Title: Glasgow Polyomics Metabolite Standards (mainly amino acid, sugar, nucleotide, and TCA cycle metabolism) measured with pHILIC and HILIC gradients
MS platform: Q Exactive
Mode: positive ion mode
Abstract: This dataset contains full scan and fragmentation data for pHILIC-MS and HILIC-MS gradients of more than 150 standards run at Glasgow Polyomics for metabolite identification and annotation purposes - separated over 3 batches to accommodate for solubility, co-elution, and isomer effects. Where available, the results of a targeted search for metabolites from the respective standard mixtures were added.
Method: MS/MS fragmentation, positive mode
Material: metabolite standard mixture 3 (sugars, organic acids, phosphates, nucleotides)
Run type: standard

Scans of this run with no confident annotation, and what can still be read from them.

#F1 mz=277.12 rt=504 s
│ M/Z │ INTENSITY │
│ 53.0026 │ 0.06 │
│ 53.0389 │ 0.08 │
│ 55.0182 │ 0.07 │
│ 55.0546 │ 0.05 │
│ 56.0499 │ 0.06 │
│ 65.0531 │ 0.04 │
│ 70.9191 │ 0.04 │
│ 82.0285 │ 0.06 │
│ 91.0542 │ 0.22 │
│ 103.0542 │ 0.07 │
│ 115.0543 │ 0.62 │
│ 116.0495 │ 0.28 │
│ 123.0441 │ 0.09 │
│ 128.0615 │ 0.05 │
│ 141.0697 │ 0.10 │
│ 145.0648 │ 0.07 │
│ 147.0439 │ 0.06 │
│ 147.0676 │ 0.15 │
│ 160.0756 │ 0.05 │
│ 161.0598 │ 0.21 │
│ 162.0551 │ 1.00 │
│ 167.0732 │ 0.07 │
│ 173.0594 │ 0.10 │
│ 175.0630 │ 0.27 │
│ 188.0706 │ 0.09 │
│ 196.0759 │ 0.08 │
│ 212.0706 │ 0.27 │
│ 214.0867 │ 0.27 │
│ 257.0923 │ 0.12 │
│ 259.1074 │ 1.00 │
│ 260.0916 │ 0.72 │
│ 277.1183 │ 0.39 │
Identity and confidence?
Probably not a sample metabolite as such: calcium adduct ion, CaC11H22N2O2Na+. Confidence 0.60.

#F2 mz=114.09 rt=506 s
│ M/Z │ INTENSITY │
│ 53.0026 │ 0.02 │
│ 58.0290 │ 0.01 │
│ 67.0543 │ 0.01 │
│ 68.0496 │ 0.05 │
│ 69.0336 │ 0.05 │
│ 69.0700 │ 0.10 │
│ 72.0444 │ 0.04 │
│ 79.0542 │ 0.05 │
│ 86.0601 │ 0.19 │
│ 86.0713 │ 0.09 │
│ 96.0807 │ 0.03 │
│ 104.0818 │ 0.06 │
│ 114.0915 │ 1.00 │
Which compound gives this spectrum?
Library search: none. No formula scored well. Small ions: 96.0807 C6H10N+, 86.0713 C3H8N3+, 86.0601 C4H8NO+, 72.0444 C3H6NO+, 69.0700 C5H9+, 69.0336 C4H5O+, 68.0496 C4H6N+, 67.0543 C5H7+, 58.0290 C2H4NO+.

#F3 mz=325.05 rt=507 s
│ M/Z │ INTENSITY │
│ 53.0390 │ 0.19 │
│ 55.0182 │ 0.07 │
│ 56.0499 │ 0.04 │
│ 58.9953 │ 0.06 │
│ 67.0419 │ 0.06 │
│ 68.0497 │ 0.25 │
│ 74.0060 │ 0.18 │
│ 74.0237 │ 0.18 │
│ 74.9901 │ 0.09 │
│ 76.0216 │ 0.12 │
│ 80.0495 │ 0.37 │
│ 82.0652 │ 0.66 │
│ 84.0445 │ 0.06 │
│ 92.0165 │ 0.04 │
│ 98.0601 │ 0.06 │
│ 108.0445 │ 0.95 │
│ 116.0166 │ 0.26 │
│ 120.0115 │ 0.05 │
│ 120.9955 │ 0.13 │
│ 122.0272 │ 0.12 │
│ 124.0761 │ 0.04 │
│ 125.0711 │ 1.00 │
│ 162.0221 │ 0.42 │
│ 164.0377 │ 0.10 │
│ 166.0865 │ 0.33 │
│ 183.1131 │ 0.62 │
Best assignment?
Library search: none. No formula scored well. Small ions: 166.0865 C9H12NO2+, 125.0711 C6H9N2O+, 108.0445 C6H6NO+, 98.0601 C5H8NO+, 84.0445 C4H6NO+, 82.0652 C5H8N+, 80.0495 C5H6N+, 74.0237 C2H4NO2+, 68.0497 C4H6N+, 55.0182 C3H3O+, 53.0390 C4H5+.
